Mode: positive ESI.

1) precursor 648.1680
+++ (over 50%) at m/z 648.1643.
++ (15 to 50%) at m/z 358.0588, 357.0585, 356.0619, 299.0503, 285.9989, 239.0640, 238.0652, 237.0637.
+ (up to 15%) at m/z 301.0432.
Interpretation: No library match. Formula candidates: C28H30N3O15+, score 0.31. It comes off at 394 s.

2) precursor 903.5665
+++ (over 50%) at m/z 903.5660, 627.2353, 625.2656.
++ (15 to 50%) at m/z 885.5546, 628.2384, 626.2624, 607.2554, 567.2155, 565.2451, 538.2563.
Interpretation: Best ion formula, uncertain: C55H75N4O7+. This spectrum alone may not be enough to confirm it. It comes off at 415 s.

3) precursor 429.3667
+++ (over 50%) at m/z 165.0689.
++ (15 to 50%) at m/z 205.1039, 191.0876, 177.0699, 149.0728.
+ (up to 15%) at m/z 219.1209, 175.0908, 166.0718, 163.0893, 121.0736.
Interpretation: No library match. No confident formula. It comes off at 406 s.

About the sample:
Organism or sample type: Moorena bouillonii
Instrument: impact HD
Shrimp association: nonshrimp
Setting: Guam
Latitude and longitude as deposited: 13.44 N, 144.64 E
Extract: dichloromethane-methanol (2:1)
Material: cyanobacterial biomass
Title: Moorena bouillonii extracts
Keywords: Cyanobacterium, Moorena bouillonii
